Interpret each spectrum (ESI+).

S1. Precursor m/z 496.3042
(79.057, 20)
(81.071, 44) = C6H9+
(83.088, 17)
(86.098, 39) = C5H12N+
(95.092, 27)
(98.987, 100)
(109.105, 15)
(123.058, 18)
(123.118, 14) = C9H15+
(125.003, 35)
(155.017, 15)
(155.147, 18)
(184.075, 36)
(245.225, 18) = C18H29+
(263.236, 15) = C18H31O+
(281.259, 17)
(306.279, 16) = C20H36NO+ (loss of C3H11O7P)
(355.286, 79) = C21H39O4+ (loss of C2H8NO4P)
(356.293, 18)
(357.308, 17)
(453.276, 15)
(496.309, 34) = C23H47NO8P+ precursor
Annotation?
Tentative composition C23H47NO8P+. (p = 0.73). Retention 3.2 min.

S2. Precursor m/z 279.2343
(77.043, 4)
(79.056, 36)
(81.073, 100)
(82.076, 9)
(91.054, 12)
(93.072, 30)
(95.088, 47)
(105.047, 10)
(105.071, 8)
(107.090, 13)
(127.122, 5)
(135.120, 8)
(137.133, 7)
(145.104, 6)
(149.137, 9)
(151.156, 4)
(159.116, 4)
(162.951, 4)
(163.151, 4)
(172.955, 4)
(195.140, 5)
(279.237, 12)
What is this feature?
Ion formula C18H31O2+; adduct and structure open. This scan alone may not settle the call. Much of the strong signal is not assigned to this ion. Retention 3.5 min.

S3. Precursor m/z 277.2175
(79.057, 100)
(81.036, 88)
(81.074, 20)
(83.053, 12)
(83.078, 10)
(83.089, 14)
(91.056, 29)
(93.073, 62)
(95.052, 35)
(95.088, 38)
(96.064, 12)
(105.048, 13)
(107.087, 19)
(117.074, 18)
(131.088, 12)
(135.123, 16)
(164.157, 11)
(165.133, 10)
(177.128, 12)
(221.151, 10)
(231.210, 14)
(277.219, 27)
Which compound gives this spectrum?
Tentative composition C18H29O2+. Much of the strong signal is not assigned to this ion. Retention 3.6 min.

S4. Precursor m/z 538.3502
(81.072, 2)
(86.099, 58)
(87.101, 5)
(98.987, 8)
(104.109, 33)
(125.001, 49) = C2H6O4P+
(126.006, 3)
(143.012, 3)
(184.075, 100)
(185.079, 4)
(518.325, 3)
(520.338, 3)
(536.338, 4)
(538.348, 12) = C26H53NO8P+ precursor
Which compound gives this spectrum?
Likely formula C26H52NO8P ([M+H]+, ion C26H53NO8P+). Likely class: Glycerophospholipids. (p = 0.98). Retention 3.2 min.

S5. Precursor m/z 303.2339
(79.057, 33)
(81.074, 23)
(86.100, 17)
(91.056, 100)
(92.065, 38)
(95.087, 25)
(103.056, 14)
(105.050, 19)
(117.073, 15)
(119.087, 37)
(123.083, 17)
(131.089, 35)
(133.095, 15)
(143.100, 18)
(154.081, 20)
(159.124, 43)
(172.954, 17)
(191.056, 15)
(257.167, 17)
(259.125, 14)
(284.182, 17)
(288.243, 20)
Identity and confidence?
Tentative composition C20H31O2+. Much of the strong signal is not assigned to this ion. Retention 3.6 min.

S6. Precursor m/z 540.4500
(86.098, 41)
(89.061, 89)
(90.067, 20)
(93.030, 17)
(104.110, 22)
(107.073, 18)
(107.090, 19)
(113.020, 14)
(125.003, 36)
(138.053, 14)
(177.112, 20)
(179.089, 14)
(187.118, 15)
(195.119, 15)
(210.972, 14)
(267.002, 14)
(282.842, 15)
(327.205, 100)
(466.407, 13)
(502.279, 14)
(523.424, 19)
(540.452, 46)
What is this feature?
Tentative composition C28H62NO8+. This scan alone may not settle the call. Retention 4.0 min.

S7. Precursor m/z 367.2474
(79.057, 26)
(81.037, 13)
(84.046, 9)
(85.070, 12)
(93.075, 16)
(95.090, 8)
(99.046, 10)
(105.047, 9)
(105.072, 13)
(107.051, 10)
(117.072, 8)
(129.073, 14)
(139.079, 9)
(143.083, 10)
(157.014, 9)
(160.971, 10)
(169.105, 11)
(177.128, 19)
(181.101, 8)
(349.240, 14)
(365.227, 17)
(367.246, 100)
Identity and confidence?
Tentative composition C21H35O5+. Retention 3.2 min.

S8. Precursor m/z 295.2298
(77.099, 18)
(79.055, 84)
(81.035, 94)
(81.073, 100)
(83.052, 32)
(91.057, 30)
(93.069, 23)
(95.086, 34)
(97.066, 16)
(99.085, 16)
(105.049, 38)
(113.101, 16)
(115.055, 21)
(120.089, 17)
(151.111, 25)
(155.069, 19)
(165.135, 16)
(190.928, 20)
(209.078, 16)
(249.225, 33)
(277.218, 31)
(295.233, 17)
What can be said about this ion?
Tentative composition C18H31O3+. Much of the strong signal is not assigned to this ion. Retention 3.8 min.

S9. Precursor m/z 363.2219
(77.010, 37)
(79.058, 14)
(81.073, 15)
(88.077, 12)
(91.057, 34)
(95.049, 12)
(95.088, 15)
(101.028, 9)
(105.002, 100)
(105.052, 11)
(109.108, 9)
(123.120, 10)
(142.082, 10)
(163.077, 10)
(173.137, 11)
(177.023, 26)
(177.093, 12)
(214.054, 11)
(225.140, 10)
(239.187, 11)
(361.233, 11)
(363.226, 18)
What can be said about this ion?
Tentative composition C18H35O5S+. This scan alone may not settle the call. Much of the strong signal is not assigned to this ion. Retention 3.6 min.

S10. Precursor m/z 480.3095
(81.072, 5)
(83.089, 6)
(86.099, 100)
(87.102, 4)
(93.073, 7)
(95.089, 7)
(98.987, 26)
(104.109, 79)
(105.113, 6)
(116.997, 4)
(125.002, 87)
(143.013, 4)
(166.066, 4)
(181.028, 5)
(184.077, 70) = C12H10NO+
(185.078, 3)
(308.298, 13) = C20H38NO+ (loss of C3H9O6P)
(309.304, 3)
(339.292, 53) = C21H39O3+ (loss of C2H8NO4P)
(340.295, 15)
(462.299, 5) = C23H45NO6P+ (loss of H2O)
(480.308, 14) = C23H47NO7P+ precursor
Which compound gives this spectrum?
Ion formula C23H47NO7P+; adduct and structure open. Likely class: Glycerophospholipids. (p = 1.00). Retention 3.5 min.

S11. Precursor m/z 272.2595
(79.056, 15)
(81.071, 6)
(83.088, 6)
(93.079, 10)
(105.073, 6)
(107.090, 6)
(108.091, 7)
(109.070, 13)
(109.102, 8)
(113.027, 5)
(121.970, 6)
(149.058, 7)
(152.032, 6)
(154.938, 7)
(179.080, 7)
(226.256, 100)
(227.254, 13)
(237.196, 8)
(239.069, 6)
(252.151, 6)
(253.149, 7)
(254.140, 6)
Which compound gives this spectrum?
Tentative composition C16H34NO2+. Retention 3.2 min.

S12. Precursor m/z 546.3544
(84.084, 5)
(85.104, 4)
(86.099, 87)
(98.985, 5)
(104.109, 99)
(105.114, 4)
(125.002, 19)
(146.984, 22) = C4H4O4P+
(184.076, 55) = C12H10NO+
(188.021, 4)
(190.967, 4)
(198.969, 6)
(216.982, 7)
(341.307, 28) = C21H41O3+
(342.304, 10)
(343.313, 6)
(485.249, 4)
(487.282, 100) = C23H45NaO7P+ (loss of C3H9N)
(488.287, 29)
(489.281, 5)
(544.354, 6)
(546.351, 40) = C26H54NNaO7P+ precursor
What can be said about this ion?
Tentatively the lipid LPC 18:0 (C26H54NO7P, [M+Na]+). (p = 0.50). Retention 3.7 min.

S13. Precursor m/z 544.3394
(81.073, 3)
(86.099, 56)
(87.103, 2)
(91.056, 3)
(95.088, 2)
(98.986, 6)
(104.109, 35)
(125.001, 48) = C2H6O4P+
(143.013, 5)
(184.076, 100) = C12H10NO+
(185.079, 4)
(483.248, 6)
(484.250, 2)
(526.326, 2)
(542.320, 3)
(544.340, 14) = C28H51NO7P+ precursor
What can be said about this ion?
Ion formula C28H51NO7P+; adduct and structure open. Likely class: Glycerophospholipids. This scan alone may not settle the call. (p = 0.97). Retention 3.4 min.

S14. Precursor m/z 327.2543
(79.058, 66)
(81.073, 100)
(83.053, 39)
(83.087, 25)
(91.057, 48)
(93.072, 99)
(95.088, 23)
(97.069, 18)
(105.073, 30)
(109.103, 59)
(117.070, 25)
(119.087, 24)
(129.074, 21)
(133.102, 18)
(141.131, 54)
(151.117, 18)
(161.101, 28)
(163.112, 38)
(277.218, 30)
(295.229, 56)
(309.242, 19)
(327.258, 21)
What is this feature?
Tentative composition C19H35O4+. Much of the strong signal is not assigned to this ion. Retention 3.3 min.

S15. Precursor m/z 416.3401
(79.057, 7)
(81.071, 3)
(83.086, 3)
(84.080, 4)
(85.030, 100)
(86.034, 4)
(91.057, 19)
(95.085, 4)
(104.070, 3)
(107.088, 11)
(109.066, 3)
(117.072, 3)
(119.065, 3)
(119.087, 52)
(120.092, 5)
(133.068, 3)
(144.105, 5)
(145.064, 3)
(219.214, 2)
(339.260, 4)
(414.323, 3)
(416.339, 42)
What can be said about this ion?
Tentative composition C23H46NO5+. This scan alone may not settle the call. Much of the strong signal is not assigned to this ion. Retention 3.2 min.

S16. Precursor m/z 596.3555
(86.099, 32)
(87.100, 3)
(98.987, 4)
(104.110, 4)
(125.002, 37)
(184.076, 100) = C12H10NO+
(185.078, 5)
(596.358, 5) = C28H55NO10P+ precursor
Identity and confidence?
Probably PC 20:1;O2, C28H54NO10P, as [M+H]+. (p = 0.77). Retention 3.5 min.

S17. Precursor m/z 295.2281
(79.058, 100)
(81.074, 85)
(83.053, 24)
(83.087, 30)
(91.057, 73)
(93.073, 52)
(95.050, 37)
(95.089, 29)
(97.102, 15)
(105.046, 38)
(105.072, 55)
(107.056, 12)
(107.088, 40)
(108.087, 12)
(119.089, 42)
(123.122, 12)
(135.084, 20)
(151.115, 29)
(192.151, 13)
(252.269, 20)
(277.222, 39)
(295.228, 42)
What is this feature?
Ion formula C18H31O3+; adduct and structure open. This scan alone may not settle the call. Much of the strong signal is not assigned to this ion. Retention 3.2 min.

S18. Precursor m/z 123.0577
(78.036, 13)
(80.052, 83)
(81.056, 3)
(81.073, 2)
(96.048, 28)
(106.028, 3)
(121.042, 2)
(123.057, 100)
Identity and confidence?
Neutral losses: HCN to 96.048, HNCO to 80.052, CH3NO to 78.036. Retention 3.4 min.

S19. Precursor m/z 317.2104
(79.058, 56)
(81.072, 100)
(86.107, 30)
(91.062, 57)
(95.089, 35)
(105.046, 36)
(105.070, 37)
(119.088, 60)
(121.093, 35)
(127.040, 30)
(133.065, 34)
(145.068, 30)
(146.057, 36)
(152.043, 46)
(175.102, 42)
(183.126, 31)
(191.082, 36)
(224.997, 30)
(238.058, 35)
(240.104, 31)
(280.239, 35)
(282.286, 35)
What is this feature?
Fragments with one fitting formula: 105.070 C8H9+. Retention 3.6 min.

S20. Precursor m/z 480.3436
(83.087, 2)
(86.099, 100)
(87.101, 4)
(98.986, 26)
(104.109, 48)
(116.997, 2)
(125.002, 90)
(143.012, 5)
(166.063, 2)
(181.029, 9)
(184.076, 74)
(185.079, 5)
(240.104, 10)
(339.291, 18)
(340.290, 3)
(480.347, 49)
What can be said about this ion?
Likely formula C24H50NO6P ([M+H]+, ion C24H51NO6P+). Retention 3.5 min.

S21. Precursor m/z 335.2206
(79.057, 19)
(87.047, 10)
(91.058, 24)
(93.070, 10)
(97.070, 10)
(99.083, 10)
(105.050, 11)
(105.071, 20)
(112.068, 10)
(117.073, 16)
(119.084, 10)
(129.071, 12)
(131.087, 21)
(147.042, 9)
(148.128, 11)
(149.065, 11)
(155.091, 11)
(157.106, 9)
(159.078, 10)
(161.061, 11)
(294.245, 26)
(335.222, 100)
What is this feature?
Ion formula C20H31O4+; adduct and structure open. Retention 3.3 min.

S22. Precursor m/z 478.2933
(79.056, 15) = C6H7+
(81.072, 49)
(83.087, 18) = C6H11+
(84.048, 14)
(86.100, 43)
(95.088, 37)
(98.986, 50)
(104.113, 14)
(105.069, 19) = C8H9+
(107.088, 17)
(119.088, 36)
(121.101, 14) = C9H13+
(125.007, 21)
(181.053, 13)
(184.073, 65) = C5H15NO4P+
(205.078, 13)
(306.284, 36)
(337.275, 100) = C21H37O3+ (loss of C2H8NO4P)
(338.276, 24)
(417.228, 15)
(460.262, 16)
(478.292, 50) = C23H45NO7P+ precursor
Identity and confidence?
Tentative composition C23H45NO7P+. (p = 0.66). Retention 3.4 min.

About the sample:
Sample origin: Mus musculus
Mass spectrometer: maXis
Study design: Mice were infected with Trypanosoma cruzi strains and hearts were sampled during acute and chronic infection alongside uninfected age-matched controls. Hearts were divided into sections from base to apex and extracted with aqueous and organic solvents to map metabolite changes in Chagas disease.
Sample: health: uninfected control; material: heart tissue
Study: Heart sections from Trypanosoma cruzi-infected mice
